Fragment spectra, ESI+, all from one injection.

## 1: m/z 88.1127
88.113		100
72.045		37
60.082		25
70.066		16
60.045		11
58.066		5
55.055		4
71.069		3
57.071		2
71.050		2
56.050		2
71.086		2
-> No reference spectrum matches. Formula: undetermined. Mass differences fit C2H4 to 60.082. Fragments with one fitting formula: 60.082 C3H10N+, 58.066 C3H8N+, 57.071 C4H9+. The spectrum may be mixed. Eluted at 12.4 min. CE 40.

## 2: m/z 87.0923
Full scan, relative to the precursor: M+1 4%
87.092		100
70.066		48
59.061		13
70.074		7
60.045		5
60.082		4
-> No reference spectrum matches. Ranked ion formulas (unconfirmed): C4H11N2+ 0.86. The first would be C4H10N2 as [M+H]+. Under C4H11N2+: fragments: 70.066 C4H8N+, 60.082 C3H10N+, 59.061 C2H7N2+. Mass differences fit NH3 to 70.066, C2H4 to 59.061. Eluted at 12.4 min. CE 40.

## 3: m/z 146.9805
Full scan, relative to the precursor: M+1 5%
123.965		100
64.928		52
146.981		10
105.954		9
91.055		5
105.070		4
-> Likely inorganic or metal-containing ion. Estimated probability 0.80. Eluted at 12.4 min. CE 40.

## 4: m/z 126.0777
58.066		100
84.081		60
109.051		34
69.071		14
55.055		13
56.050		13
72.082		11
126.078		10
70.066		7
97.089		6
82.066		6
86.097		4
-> C4H8N5+; most likely C4H7N5 as [M+H]+. No structure assigned. Estimated probability 0.82. The spectrum may be mixed. Eluted at 12.4 min. CE 40.
Fragment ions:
- 109.051 C4H5N4+ loss of NH3
- 126.078 C4H8N5+ precursor
Structure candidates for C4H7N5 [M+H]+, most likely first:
- 16% 2-(1H-imidazol-5-yl)guanidine, NC(N)=Nc1cnc[nH]1
- 10% 2,4,6-Triaminopyrimidine, Nc1cc(N)nc(N)n1
- 4% 4-amino-1H-imidazole-5-carboximidamide, N=C(N)c1[nH]cnc1N
- 70% something else

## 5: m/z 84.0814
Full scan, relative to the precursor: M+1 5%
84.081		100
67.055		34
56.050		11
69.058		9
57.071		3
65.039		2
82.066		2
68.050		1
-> C5H10N+; most likely C5H9N as [M+H]+. No structure assigned. Estimated probability 0.82. Eluted at 12.4 min. CE 40.
Fragment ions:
- 56.050 C3H6N+ loss of C2H4
- 57.071 C4H9+ loss of HCN
- 67.055 C5H7+ loss of NH3
- 68.050 C4H6N+ loss of CH4
- 84.081 C5H10N+ precursor

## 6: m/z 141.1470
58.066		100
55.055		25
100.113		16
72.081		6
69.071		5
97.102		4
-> Ion formula C9H18N+; adduct and structure open. The selected precursor is its M+1 isotope peak. Estimated probability 0.97. The spectrum may be mixed. Eluted at 12.4 min. CE 40.

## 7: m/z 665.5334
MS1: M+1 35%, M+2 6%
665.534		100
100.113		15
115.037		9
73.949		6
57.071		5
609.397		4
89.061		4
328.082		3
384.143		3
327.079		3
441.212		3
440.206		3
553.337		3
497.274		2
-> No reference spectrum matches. Formula: undetermined. Fragments with one fitting formula: 100.113 C6H14N+, 89.061 C4H9O2+, 57.071 C4H9+. Possible markers: 89.061 (polyethylene glycol unit). Eluted at 12.4 min. CE 40.

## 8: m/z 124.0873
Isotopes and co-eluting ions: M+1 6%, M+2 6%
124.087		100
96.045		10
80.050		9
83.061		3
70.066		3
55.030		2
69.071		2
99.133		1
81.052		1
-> C6H10N3+; most likely C6H9N3 as [M+H]+. No structure assigned. Estimated probability 0.76. Eluted at 12.5 min. CE 40.
Fragment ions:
- 55.030 C2H3N2+ loss of C4H7N
- 69.071 C5H9+ loss of CHN3
- 70.066 C4H8N+ loss of C2H2N2
- 80.050 C5H6N+ loss of CH4N2
- 83.061 C4H7N2+ loss of C2H3N
- 124.087 C6H10N3+ precursor
Structure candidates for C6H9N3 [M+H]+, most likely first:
- 29% 2-amino-4,6-dimethylpyrimidine, Cc1cc(C)nc(N)n1
- 12% 2,5-dimethylpyrimidin-4-amine, Cc1ncc(C)c(N)n1
- 7% 4,5-dimethylpyrimidin-2-amine, Cc1cnc(N)nc1C
- 52% something else

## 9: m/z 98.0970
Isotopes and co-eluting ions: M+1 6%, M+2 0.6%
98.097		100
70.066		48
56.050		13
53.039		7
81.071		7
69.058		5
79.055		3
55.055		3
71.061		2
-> C6H12N+; most likely C6H11N as [M+H]+. No structure assigned. Estimated probability 0.74. Eluted at 12.5 min. CE 40.
Fragment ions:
- 53.039 C4H5+ loss of C2H7N
- 55.055 C4H7+ loss of C2H5N
- 56.050 C3H6N+ loss of C3H6
- 70.066 C4H8N+ loss of C2H4
- 81.071 C6H9+ loss of NH3
- 98.097 C6H12N+ precursor

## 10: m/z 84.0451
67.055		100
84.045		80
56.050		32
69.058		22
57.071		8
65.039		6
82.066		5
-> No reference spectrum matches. Formula: undetermined. Mass differences fit CO to 56.050. Fragments with one fitting formula: 56.050 C3H6N+. The spectrum may be mixed. Eluted at 12.5 min. CE 40.

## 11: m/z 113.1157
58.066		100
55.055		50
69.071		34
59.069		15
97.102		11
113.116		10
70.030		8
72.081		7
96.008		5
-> Tentative composition C7H14N+. The selected precursor is its M+1 isotope peak. Estimated probability 0.71. The spectrum may be mixed. Eluted at 12.5 min. CE 40.

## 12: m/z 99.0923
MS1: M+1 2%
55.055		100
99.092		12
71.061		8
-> Tentative composition C5H11N2+. Estimated probability 0.66. Eluted at 12.5 min. CE 40.
Fragment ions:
- 55.055 C4H7+ loss of CH4N2
- 71.061 C3H7N2+ loss of C2H4
- 99.092 C5H11N2+ precursor

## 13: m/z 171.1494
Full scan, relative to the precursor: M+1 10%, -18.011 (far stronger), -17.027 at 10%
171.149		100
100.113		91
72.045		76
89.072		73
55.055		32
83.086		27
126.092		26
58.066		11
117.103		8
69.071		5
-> C9H19N2O+; most likely C9H18N2O as [M+H]+. No structure assigned. Estimated probability 0.90. Eluted at 12.5 min. CE 40.
Fragment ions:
- 55.055 C4H7+
- 58.066 C3H8N+
- 69.071 C5H9+
- 72.045 C3H6NO+ loss of C6H13N
- 83.086 C6H11+ loss of C3H8N2O
- 89.072 C3H9N2O+ loss of C6H10
- 100.113 C6H14N+ loss of C3H5NO
- 117.103 C5H13N2O+ loss of C4H6
- 126.092 C7H12NO+ loss of C2H7N
- 171.149 C9H19N2O+ precursor

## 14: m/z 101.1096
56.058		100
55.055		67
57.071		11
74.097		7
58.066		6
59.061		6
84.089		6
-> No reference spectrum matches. Formula: undetermined. Fragments with one fitting formula: 74.097 C4H12N+, 59.061 C2H7N2+, 58.066 C3H8N+, 57.071 C4H9+, 55.055 C4H7+. The spectrum may be mixed. Eluted at 12.5 min. CE 40.

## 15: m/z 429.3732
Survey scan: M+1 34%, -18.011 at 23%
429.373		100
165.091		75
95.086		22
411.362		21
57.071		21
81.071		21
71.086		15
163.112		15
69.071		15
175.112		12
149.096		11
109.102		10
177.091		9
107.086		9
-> Ion formula C29H49O2+; adduct and structure open. This scan alone may not settle the call. Estimated probability 0.97. Eluted at 12.5 min. CE 40.
Fragment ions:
- 57.071 C4H9+
- 69.071 C5H9+
- 71.086 C5H11+
- 81.071 C6H9+
- 95.086 C7H11+
- 107.086 C8H11+
- 109.102 C8H13+
- 149.096 C10H13O+
- 163.112 C11H15O+
- 165.091 C10H13O2+
- 175.112 C12H15O+
- 177.091 C11H13O2+
- 429.373 C29H49O2+ precursor
Structure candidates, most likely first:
- 11% Cc1c(C)c2c(c(C)c1O)C=CC(C)(CCCC(C)CCCC(C)CCCC(C)C)O2 as [M+H]+
- 8% Tocopherylquinone, CC1=C(C)C(=O)C(CCC(C)(O)CCCC(C)CCCC(C)CCCC(C)C)=C(C)C1=O as [M+H-H2O]+
- 4% Cc1c(C)c2c(c(C)c1O)CCC(C)(CCCC(C)CCCC(C)CCCC(C)(C)O)O2 as [M+H-H2O]+
- 3% 13-hydroxy-alpha-tocopherol, Cc1c(C)c2c(c(C)c1O)CCC(C)(CCCC(C)CCCC(C)CCCC(C)CO)O2 as [M+H-H2O]+
- 74% something else

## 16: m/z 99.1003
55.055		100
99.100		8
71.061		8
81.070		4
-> Tentative composition C6H12N+. The selected precursor is its M+1 isotope peak. Estimated probability 0.81. The spectrum may be mixed. Eluted at 12.5 min. CE 40.

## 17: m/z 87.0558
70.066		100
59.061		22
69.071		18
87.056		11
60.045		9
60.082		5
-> Ion formula C3H7N2O+; adduct and structure open. This scan alone may not settle the call. The spectrum may be mixed. Eluted at 12.5 min. CE 40.

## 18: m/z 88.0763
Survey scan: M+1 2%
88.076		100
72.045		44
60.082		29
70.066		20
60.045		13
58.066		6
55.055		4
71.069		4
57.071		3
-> C4H10NO+; most likely C4H9NO as [M+H]+. No structure assigned. Estimated probability 0.87. Eluted at 12.5 min. CE 40.
Fragment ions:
- 58.066 C3H8N+ loss of CH2O
- 60.045 C2H6NO+ loss of C2H4
- 60.082 C3H10N+ loss of CO
- 70.066 C4H8N+ loss of H2O
- 72.045 C3H6NO+ loss of CH4
- 88.076 C4H10NO+ precursor
Structure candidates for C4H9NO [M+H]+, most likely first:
- 32% Dimethylacetamide, CC(=O)N(C)C
- 13% Isobutyramide, CC(C)C(N)=O
- 7% Butyramide, CCCC(N)=O
- 6% 2-methylazetidin-2-ol, CC1(O)CCN1
- 4% 2-amino-2-methylcyclopropan-1-ol, CC1(N)CC1O
- 38% something else

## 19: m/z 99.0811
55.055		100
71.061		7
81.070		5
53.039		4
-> C6H11O+; most likely C6H10O as [M+H]+. No structure assigned. Estimated probability 0.72. The spectrum may be mixed. Eluted at 12.5 min. CE 40.
Fragment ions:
- 53.039 C4H5+ loss of C2H6O
- 55.055 C4H7+ loss of C2H4O
- 81.070 C6H9+ loss of H2O
Structure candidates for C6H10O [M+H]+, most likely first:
- 41% Mesityl oxide, CC(=O)C=C(C)C
- 5% 2-Methyl-2-pentenal, CCC=C(C)C=O
- 3% 4-Methyl-2-pentenal, CC(C)C=CC=O
- 51% something else

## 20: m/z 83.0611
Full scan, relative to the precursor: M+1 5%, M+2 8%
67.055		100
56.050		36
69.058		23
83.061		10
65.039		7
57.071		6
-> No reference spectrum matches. Formula: undetermined. Mass differences fit HCN to 56.050. Fragments with one fitting formula: 56.050 C3H6N+. Eluted at 12.5 min. CE 40.

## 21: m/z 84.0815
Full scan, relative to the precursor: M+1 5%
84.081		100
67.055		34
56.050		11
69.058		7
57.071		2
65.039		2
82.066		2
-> C5H10N+; most likely C5H9N as [M+H]+. No structure assigned. Estimated probability 0.82. Eluted at 12.5 min. CE 40.
Fragment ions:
- 56.050 C3H6N+ loss of C2H4
- 57.071 C4H9+ loss of HCN
- 67.055 C5H7+ loss of NH3
- 84.081 C5H10N+ precursor

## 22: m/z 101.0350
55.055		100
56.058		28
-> Tentative composition C3H5N2O2+. The spectrum may be mixed. Eluted at 12.5 min. CE 40.

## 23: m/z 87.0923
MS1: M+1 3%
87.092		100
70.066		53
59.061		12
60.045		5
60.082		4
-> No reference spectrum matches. Ranked ion formulas (unconfirmed): C4H11N2+ 0.74. The first would be C4H10N2 as [M+H]+. Under C4H11N2+: assigned ions: 70.066 C4H8N+, 60.082 C3H10N+, 59.061 C2H7N2+. Mass differences fit NH3 to 70.066, C2H4 to 59.061. Eluted at 12.5 min. CE 40.

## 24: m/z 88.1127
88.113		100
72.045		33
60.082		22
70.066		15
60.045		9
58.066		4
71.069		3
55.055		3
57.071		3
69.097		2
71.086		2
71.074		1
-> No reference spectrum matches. Formula: undetermined. Mass differences fit C2H4 to 60.082. Fragments with one fitting formula: 71.086 C5H11+, 60.082 C3H10N+, 58.066 C3H8N+, 57.071 C4H9+. The spectrum may be mixed. Eluted at 12.5 min. CE 40.

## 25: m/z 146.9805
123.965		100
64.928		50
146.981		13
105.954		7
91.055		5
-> Likely inorganic or metal-containing ion. Estimated probability 0.80. Eluted at 12.6 min. CE 40.

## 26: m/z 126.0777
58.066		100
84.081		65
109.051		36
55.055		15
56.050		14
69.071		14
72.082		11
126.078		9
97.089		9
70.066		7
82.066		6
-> C4H8N5+; most likely C4H7N5 as [M+H]+. No structure assigned. Estimated probability 0.82. The spectrum may be mixed. Eluted at 12.6 min. CE 40.
Fragment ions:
- 109.051 C4H5N4+ loss of NH3
- 126.078 C4H8N5+ precursor
Structure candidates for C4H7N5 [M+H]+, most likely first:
- 16% 2-(1H-imidazol-5-yl)guanidine, NC(N)=Nc1cnc[nH]1
- 10% 2,4,6-Triaminopyrimidine, Nc1cc(N)nc(N)n1
- 4% 4-amino-1H-imidazole-5-carboximidamide, N=C(N)c1[nH]cnc1N
- 70% something else

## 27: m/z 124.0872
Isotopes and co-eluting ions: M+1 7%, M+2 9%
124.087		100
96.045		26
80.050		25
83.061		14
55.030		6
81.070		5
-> Ion formula C6H10N3+; adduct and structure open. Estimated probability 0.93. Eluted at 12.6 min. CE 40.
Fragment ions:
- 55.030 C2H3N2+ loss of C4H7N
- 80.050 C5H6N+ loss of CH4N2
- 83.061 C4H7N2+ loss of C2H3N
- 124.087 C6H10N3+ precursor

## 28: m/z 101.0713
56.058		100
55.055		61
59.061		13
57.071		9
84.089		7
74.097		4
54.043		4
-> C4H9N2O+; most likely C4H8N2O as [M+H]+. No structure assigned. The spectrum may be mixed. Eluted at 12.6 min. CE 40.

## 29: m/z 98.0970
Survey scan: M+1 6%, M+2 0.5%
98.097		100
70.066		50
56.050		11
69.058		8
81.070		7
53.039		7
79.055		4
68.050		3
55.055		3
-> C6H12N+; most likely C6H11N as [M+H]+. No structure assigned. Estimated probability 0.74. Eluted at 12.6 min. CE 40.
Fragment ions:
- 53.039 C4H5+ loss of C2H7N
- 55.055 C4H7+ loss of C2H5N
- 56.050 C3H6N+ loss of C3H6
- 68.050 C4H6N+ loss of C2H6
- 70.066 C4H8N+ loss of C2H4
- 81.070 C6H9+ loss of NH3
- 98.097 C6H12N+ precursor

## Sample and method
Organism or sample type: Mus musculus
Instrument: ABI Sciex 5600 TripleTOF
Run details: treatment: ovariectomy plus saline injection; material: Feces; sample source: feces; chromatography: Reversed phase; ACQUITY UPLC BEH C18 (100 x 2.1mm,1.7um)
Dataset: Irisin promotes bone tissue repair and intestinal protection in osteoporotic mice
